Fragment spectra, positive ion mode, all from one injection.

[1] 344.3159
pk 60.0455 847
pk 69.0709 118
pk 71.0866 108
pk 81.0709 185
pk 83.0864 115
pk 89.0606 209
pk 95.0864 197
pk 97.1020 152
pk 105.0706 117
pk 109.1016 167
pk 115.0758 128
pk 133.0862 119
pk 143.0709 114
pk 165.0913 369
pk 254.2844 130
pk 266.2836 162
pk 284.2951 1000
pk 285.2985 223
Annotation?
A weak lead: Cer 20:0;O2, C20H41NO3, [M+H]+. RT = 702 s.
Peak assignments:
  60.0455 C2H6NO+
  69.0709 C5H9+
  71.0866 C5H11+
  81.0709 C6H9+
  83.0864 C6H11+
  95.0864 C7H11+
  97.1020 C7H13+
  105.0706 C8H9+
  109.1016 C8H13+
  115.0758 C6H11O2+
  254.2844 C17H36N+ (C3H6O3 lost)
  266.2836 C18H36N+ (C2H6O3 lost)
  284.2951 C18H38NO+ (C2H4O2 lost)

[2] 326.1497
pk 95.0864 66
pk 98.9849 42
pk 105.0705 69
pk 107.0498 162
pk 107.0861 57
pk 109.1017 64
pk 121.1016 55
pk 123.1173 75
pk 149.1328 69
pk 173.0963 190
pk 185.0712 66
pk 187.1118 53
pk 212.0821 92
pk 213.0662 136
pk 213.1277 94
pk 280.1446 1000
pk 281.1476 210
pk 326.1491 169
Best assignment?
Tentatively CCC(C)C(NC(=O)c1cc2c(cn1)[nH]c1ccccc12)C(=O)O or a related isomer (C18H19N3O3, [M+H]+). RT = 700 s.
Peak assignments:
  95.0864 C7H11+
  105.0705 C8H9+
  107.0498 C7H7O+
  107.0861 C8H11+
  109.1017 C8H13+
  121.1016 C9H13+
  123.1173 C9H15+
  173.0963 C12H13O+ (C6H7N3O2 lost)
  185.0712 C11H9N2O+ (C7H11NO2 lost)
  187.1118 C13H15O+ (C5H5N3O2 lost)
  212.0821 C12H10N3O+ (C6H10O2 lost)
  213.0662 C12H9N2O2+ (C6H11NO lost)
  213.1277 C15H17O+ (C3H3N3O2 lost)
  280.1446 C17H18N3O+ (CH2O2 lost)
  326.1491 C18H20N3O3+ precursor
Structure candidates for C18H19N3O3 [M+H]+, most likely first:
  CCC(C)C(NC(=O)c1cc2c(cn1)[nH]c1ccccc12)C(=O)O, p=0.31
  not listed, p=0.69

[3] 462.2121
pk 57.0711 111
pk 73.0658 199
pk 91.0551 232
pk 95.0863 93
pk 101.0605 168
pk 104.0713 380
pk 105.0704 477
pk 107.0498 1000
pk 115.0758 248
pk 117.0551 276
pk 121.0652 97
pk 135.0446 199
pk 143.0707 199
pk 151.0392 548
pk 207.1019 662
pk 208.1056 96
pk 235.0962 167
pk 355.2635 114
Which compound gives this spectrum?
Tentative composition C24H32NO8+. RT = 698 s.
Peak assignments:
  73.0658 C4H9O+
  91.0551 C7H7+
  95.0863 C7H11+
  101.0605 C5H9O2+
  104.0713 C4H10NO2+
  105.0704 C8H9+
  107.0498 C7H7O+
  115.0758 C6H11O2+
  117.0551 C5H9O3+
  121.0652 C8H9O+
  135.0446 C8H7O2+
  151.0392 C8H7O3+
  207.1019 C12H15O3+
  235.0962 C13H15O4+

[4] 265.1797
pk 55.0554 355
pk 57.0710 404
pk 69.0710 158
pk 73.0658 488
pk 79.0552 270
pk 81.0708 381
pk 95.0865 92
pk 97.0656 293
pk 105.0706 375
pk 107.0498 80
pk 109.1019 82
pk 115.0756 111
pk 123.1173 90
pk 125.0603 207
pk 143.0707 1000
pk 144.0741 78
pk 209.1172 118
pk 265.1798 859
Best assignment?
C16H25O3+; most likely C16H24O3 as [M+H]+. No structure assigned. RT = 702 s.
Peak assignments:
  69.0710 C5H9+ (C11H16O3 lost)
  73.0658 C4H9O+ (C12H16O2 lost)
  79.0552 C6H7+ (C10H18O3 lost)
  81.0708 C6H9+ (C10H16O3 lost)
  95.0865 C7H11+ (C9H14O3 lost)
  97.0656 C6H9O+ (C10H16O2 lost)
  105.0706 C8H9+ (C8H16O3 lost)
  107.0498 C7H7O+ (C9H18O2 lost)
  109.1019 C8H13+ (C8H12O3 lost)
  115.0756 C6H11O2+ (C10H14O lost)
  123.1173 C9H15+ (C7H10O3 lost)
  125.0603 C7H9O2+ (C9H16O lost)
  209.1172 C12H17O3+ (C4H8 lost)
  265.1798 C16H25O3+ precursor

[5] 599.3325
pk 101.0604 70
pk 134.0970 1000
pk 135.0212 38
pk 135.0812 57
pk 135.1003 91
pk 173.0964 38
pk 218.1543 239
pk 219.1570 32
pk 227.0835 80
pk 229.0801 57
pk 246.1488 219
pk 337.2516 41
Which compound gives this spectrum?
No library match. Formula: undetermined. By mass alone: 135.0812 C9H11O+, 134.0970 C9H12N+, 101.0604 C5H9O2+. RT = 701 s

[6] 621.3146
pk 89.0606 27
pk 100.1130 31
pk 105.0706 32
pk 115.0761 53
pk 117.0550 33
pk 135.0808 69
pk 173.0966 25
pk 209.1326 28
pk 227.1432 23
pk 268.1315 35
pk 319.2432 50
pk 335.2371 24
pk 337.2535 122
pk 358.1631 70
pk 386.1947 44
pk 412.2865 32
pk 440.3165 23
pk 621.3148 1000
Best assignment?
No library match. Tentative formulas, best first: C33H46N2NaO8+ (score 0.08, explains 100%). By mass alone: 135.0808 C9H11O+, 117.0550 C5H9O3+, 115.0761 C6H11O2+, 105.0706 C8H9+, 100.1130 C6H14N+, 89.0606 C4H9O2+. Often a marker: 89.0606 (polyethylene glycol unit); isomers are possible. RT = 701 s

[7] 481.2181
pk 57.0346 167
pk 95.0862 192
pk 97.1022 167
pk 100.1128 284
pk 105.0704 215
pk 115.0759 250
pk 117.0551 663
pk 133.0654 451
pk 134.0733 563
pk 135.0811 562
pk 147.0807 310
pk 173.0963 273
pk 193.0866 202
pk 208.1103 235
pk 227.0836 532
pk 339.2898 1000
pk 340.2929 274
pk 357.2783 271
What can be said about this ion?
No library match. Formula: undetermined. By mass alone: 135.0811 C9H11O+, 117.0551 C5H9O3+, 115.0759 C6H11O2+, 105.0704 C8H9+, 100.1128 C6H14N+, 97.1022 C7H13+, 95.0862 C7H11+. RT = 701 s

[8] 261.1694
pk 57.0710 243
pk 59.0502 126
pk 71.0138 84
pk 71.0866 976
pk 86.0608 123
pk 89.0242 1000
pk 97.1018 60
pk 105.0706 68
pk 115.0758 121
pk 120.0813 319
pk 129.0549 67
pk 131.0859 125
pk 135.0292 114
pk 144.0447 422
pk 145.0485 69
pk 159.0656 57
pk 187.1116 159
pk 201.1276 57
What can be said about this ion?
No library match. Formula: undetermined. By mass alone: 131.0859 C10H11+, 129.0549 C6H9O3+, 120.0813 C8H10N+, 115.0758 C6H11O2+, 105.0706 C8H9+, 97.1018 C7H13+, 89.0242 C3H5O3+, 86.0608 C4H8NO+. Often a marker: 120.0813 (phenylalanine immonium); isomers are possible. RT = 701 s

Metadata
Organism or sample type: Fusarium fujikuroi
MS platform: Q Exactive
This injection: medium: high-nitrogen ICI medium (60 mM NH4NO3); material: culture extract; treatment: unconditioned medium control
Study: Fusarium
MassIVE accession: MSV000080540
